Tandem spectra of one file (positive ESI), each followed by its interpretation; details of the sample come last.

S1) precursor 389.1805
strong (>30%): 389.180 [precursor] 173.081 [C8H13O4+] 155.070 [C8H11O3+] 149.023 [C8H5O3+]
medium (5-30%): 217.107 [C10H17O5+] 167.034 [C8H7O4+] 156.076 127.075 [C7H11O2+] 111.046 [C6H7O2+] 83.051 [C5H7O+]
Result: Tentatively 1,4,7,14,17-pentaoxacyclotricosane-8,13,18,23-tetrone, O=C1CCCCC(=O)OCCOC(=O)CCCCC(=O)OCCOCCO1 (C18H28O9, [M+H]+). Confidence 0.65. tR 147 s.
Structure candidates for C18H28O9 [M+H]+, most likely first: 1,4,7,14,17-pentaoxacyclotricosane-8,13,18,23-tetrone, O=C1CCCCC(=O)OCCOC(=O)CCCCC(=O)OCCOCCO1: 0.65; something else: 0.35

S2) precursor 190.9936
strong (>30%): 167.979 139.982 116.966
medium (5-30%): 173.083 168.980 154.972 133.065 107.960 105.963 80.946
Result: Likely inorganic or metal-containing ion. Confidence 0.80. tR 147 s.

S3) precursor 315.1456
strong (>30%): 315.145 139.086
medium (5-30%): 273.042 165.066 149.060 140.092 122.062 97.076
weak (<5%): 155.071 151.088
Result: Formula candidates: C16H19N4O3+ (63% of fragment height). Small ions: 122.062 C7H8NO+, 97.076 C5H9N2+. tR 147 s.

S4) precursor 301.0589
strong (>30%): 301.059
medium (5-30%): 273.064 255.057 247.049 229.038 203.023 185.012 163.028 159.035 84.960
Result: Likely metal adduct ion. Confidence 0.79. tR 148 s.

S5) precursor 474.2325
strong (>30%): 474.233 [precursor] 260.112 [C11H18NO6+] 216.123 [C10H18NO4+] 123.117 [C9H15+]
medium (5-30%): 217.130 203.055 [C8H11O6+] 159.065 [C7H11O4+] 102.093 [C5H12NO+] 99.046 [C5H7O2+] 81.071 [C6H9+]
Result: Tentative composition C22H36NO10+. Confidence 0.70. tR 148 s.

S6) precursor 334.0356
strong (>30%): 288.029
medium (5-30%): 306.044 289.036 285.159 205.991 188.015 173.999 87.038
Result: Reads as iron adduct ion (FeC11H18O8+). This scan alone may not settle the call. Confidence 0.73. tR 149 s.

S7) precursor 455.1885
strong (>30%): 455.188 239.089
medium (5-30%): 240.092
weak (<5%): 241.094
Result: Tentative composition C20H32NaO10+. This ion alone may not settle the call. Confidence 0.85. tR 150 s.

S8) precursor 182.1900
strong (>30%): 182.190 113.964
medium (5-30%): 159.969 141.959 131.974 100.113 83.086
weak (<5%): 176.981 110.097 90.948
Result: Ion formula C12H24N+; adduct and structure open. tR 151 s.

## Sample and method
Source: Homo sapiens
Instrument: Q Exactive
Preparation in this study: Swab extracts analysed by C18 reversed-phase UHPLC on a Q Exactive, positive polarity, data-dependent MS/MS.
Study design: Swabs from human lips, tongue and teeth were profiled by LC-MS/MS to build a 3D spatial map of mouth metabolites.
Material: mouth swab
Method: C18 RP-UHPLC, Q Exactive, positive mode
Project: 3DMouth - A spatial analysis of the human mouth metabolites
